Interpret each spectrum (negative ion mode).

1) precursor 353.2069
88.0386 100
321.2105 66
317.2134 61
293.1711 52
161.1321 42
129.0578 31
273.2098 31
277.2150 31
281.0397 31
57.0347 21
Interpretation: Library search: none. No confident formula. Low-mass fragments fit 57.0347 C3H5O-. It comes off at 0.8 min.

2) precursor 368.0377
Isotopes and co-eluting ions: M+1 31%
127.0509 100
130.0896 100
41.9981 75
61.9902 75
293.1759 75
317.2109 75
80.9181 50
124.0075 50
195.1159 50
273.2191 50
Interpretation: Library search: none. No confident formula. Low-mass fragments fit 130.0896 C6H12NO2-. It comes off at 0.8 min.

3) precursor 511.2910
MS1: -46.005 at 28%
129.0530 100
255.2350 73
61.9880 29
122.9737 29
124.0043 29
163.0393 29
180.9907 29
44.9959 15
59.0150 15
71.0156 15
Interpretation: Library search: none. No confident formula. Low-mass fragments fit 71.0156 C3H3O2-, 59.0150 C2H3O2-. It comes off at 0.8 min.

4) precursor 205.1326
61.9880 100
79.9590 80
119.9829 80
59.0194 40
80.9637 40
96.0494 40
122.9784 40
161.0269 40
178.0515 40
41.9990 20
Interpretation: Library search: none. No confident formula. It comes off at 0.8 min.

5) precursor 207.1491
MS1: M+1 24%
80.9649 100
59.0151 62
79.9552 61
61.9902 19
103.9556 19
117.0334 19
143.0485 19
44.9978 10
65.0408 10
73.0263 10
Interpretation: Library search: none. No confident formula. It comes off at 0.8 min.

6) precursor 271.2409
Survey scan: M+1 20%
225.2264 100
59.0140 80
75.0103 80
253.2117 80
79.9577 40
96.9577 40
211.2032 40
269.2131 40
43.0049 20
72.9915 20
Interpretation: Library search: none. No confident formula. Low-mass fragments fit 59.0140 C2H3O2-. It comes off at 0.8 min.

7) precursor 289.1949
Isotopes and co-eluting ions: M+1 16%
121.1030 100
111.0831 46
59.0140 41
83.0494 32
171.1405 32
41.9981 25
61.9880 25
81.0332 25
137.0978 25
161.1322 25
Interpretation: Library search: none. Candidate ion formulas, none certain: C14H29N2O2S- (score 0.19, explains 65%). Low-mass fragments fit 59.0140 C2H3O2-. It comes off at 0.8 min.

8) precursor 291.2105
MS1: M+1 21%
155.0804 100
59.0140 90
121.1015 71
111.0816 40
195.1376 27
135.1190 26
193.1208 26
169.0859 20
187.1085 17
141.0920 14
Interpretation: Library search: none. No confident formula. Low-mass fragments fit 59.0140 C2H3O2-. It comes off at 0.8 min.

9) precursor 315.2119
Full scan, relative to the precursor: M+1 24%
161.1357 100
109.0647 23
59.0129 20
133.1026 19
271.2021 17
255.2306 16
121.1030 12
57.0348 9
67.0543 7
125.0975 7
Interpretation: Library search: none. No confident formula. Low-mass fragments fit 59.0129 C2H3O2-, 57.0348 C3H5O-. It comes off at 0.8 min.

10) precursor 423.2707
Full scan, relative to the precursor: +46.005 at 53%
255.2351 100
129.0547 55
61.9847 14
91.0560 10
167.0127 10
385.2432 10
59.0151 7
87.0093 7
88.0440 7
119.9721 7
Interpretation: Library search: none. No confident formula. Low-mass fragments fit 87.0093 C3H3O3-, 59.0151 C2H3O2-. It comes off at 0.8 min.

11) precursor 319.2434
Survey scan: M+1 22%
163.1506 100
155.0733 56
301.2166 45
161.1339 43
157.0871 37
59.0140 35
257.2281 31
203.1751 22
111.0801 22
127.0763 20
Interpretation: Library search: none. No confident formula. Low-mass fragments fit 59.0140 C2H3O2-. It comes off at 0.8 min.

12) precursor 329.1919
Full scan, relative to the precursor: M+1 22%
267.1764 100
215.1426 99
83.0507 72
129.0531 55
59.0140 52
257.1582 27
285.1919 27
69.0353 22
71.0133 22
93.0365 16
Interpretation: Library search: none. No confident formula. Low-mass fragments fit 71.0133 C3H3O2-, 59.0140 C2H3O2-. It comes off at 0.8 min.

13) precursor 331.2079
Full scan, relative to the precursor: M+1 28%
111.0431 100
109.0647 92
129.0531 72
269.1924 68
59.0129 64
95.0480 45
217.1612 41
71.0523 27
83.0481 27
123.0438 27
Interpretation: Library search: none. No confident formula. Low-mass fragments fit 71.0523 C4H7O-, 59.0129 C2H3O2-. It comes off at 0.8 min.

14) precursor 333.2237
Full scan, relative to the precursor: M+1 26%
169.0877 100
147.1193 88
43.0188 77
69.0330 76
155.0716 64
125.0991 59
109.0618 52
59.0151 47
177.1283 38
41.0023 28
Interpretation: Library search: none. No confident formula. Low-mass fragments fit 147.1193 C11H15-, 59.0151 C2H3O2-, 43.0188 C2H3O-, 41.0023 C2HO-. It comes off at 0.8 min.

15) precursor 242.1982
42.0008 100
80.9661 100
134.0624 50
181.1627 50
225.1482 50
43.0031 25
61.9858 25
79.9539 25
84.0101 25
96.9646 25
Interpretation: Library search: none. No confident formula. It comes off at 0.8 min.

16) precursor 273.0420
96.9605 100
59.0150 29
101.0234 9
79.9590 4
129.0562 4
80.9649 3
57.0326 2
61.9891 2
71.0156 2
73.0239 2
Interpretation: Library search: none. Candidate ion formulas, none certain: C11H13O6S- (score 0.45, explains 62%); C5H14N4O5PS- (score 0.12, explains 79%). Low-mass fragments fit 59.0150 C2H3O2-. It comes off at 0.8 min.

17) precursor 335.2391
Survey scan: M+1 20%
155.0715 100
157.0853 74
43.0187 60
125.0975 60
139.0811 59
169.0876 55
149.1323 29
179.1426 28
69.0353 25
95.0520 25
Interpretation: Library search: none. No confident formula. Low-mass fragments fit 43.0187 C2H3O-. It comes off at 0.8 min.

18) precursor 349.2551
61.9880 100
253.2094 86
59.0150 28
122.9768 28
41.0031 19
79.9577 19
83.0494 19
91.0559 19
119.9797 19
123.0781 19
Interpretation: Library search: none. No confident formula. Low-mass fragments fit 59.0150 C2H3O2-, 41.0031 C2HO-. It comes off at 0.8 min.

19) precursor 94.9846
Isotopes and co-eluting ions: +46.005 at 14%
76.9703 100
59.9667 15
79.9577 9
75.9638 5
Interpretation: Likely inorganic or metal-containing ion. Confidence 0.80. It comes off at 0.8 min.

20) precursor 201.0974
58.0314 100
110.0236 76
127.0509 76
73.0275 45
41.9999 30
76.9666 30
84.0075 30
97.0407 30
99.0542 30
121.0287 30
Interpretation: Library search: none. No confident formula. Low-mass fragments fit 58.0314 C2H4NO-. It comes off at 0.8 min.

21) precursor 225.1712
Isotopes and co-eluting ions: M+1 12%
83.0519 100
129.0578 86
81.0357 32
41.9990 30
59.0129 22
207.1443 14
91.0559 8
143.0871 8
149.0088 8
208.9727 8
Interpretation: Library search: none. Candidate ion formulas, none certain: C11H21N4O- (score 0.35, explains 53%). It comes off at 0.8 min.

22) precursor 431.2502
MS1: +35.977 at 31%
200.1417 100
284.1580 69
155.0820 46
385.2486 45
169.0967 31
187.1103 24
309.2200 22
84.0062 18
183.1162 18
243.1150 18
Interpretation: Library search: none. No confident formula. Precursor loses CH2O2 to 385.2486. It comes off at 0.8 min.

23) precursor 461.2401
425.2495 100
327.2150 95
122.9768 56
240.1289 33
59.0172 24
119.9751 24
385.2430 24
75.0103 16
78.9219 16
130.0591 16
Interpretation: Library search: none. No confident formula. Low-mass fragments fit 75.0103 C2H3O3-. It comes off at 0.8 min.

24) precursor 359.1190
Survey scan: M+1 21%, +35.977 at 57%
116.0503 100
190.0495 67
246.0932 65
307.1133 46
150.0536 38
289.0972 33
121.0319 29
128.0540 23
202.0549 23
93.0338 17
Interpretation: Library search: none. No confident formula. It comes off at 0.8 min.

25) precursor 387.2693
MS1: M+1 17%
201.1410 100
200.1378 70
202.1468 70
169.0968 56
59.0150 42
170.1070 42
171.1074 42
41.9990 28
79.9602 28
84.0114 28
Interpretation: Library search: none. No confident formula. Low-mass fragments fit 84.0114 C3H2NO2-, 59.0150 C2H3O2-. It comes off at 0.8 min.

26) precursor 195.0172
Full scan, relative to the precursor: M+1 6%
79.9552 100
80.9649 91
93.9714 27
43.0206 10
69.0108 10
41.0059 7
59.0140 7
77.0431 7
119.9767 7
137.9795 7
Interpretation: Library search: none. No confident formula. Low-mass fragments fit 69.0108 C2HN2O-, 59.0140 C2H3O2-. It comes off at 0.9 min.

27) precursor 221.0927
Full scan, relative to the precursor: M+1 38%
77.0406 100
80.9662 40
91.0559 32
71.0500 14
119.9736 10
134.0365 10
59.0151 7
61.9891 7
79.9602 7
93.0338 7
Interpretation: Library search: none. No confident formula. Low-mass fragments fit 77.0406 C6H5-, 59.0151 C2H3O2-. It comes off at 0.9 min.

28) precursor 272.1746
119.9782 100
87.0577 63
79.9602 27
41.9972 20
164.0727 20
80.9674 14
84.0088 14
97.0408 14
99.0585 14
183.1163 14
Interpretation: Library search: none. No confident formula. Low-mass fragments fit 99.0585 C4H7N2O-, 87.0577 C3H7N2O-. It comes off at 0.9 min.

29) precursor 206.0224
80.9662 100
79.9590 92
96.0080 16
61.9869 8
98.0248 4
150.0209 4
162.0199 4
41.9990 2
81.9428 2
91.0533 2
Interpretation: Likely inorganic or metal-containing ion. Confidence 0.80. It comes off at 0.9 min.

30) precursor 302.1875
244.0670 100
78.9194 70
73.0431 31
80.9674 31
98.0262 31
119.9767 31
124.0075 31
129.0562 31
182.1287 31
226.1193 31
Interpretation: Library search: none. No confident formula. Low-mass fragments fit 98.0262 C4H4NO2-. It comes off at 0.9 min.

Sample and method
Organism or sample type: Haliotis discus hannai
MS platform: ABI Sciex 5600 TripleTOF
Run details: method: negative ion mode, HILIC; acclimation: 30 °C for 62 days; treatment: 31 °C acute heat for 3 hours; material: hepatopancreas; heat exposure: group H exposure to 31°C for 3hours; chromatography: HILIC; Acquity UPLC BEH Amide (100 x 2.1mm, 1.7µm)
Dataset: Metabolomics Adaptation of Juvenile Pacific Abalone Haliotis discus hannai to Heat Stress
Accession: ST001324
